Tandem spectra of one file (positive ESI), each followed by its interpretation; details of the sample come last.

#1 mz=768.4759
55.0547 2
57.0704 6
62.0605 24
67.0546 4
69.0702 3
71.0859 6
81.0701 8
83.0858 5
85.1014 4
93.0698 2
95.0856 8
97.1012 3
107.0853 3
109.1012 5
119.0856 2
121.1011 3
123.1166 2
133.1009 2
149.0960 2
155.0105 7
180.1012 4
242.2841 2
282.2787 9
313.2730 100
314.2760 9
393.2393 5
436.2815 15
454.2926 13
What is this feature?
Fragments with one fitting formula: 109.1012 C8H13+, 95.0856 C7H11+, 83.0858 C6H11+, 81.0701 C6H9+, 71.0859 C5H11+, 62.0605 C2H8NO+, 57.0704 C4H9+. Observed at 5.1 min.

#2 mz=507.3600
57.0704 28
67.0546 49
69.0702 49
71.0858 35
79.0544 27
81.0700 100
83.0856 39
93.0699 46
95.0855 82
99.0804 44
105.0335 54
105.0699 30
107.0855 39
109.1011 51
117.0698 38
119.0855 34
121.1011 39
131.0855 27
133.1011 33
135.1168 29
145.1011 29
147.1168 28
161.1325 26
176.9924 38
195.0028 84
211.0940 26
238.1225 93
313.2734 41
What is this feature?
Fragments with one fitting formula: 161.1325 C12H17+, 147.1168 C11H15+, 145.1011 C11H13+, 131.0855 C10H11+, 119.0855 C9H11+, 117.0698 C9H9+, 109.1011 C8H13+, 107.0855 C8H11+, 105.0699 C8H9+, 95.0855 C7H11+, 93.0699 C7H9+, 83.0856 C6H11+, 81.0700 C6H9+, 79.0544 C6H7+, 71.0858 C5H11+, 69.0702 C5H9+, 67.0546 C5H7+, 57.0704 C4H9+. Observed at 5.1 min.

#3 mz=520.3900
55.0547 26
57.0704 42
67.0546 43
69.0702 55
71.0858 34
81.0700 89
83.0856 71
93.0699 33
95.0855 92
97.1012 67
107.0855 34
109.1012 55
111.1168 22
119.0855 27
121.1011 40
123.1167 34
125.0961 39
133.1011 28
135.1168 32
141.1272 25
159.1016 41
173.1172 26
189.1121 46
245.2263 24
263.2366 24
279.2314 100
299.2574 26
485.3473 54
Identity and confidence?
Fragments with one fitting formula: 123.1167 C9H15+, 119.0855 C9H11+, 111.1168 C8H15+, 109.1012 C8H13+, 107.0855 C8H11+, 97.1012 C7H13+, 95.0855 C7H11+, 93.0699 C7H9+, 83.0856 C6H11+, 81.0700 C6H9+, 71.0858 C5H11+, 69.0702 C5H9+, 67.0546 C5H7+, 57.0704 C4H9+, 55.0547 C4H7+. Observed at 5.1 min.

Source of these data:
Source: Homo sapiens
Instrument: Q Exactive
Clinical group: healthy
Method: C18 positive ESI, Q Exactive
Material: feces
Extract: ethanol-water (9:1)
Dataset: Amerindians UrbanizationGradient
Accession: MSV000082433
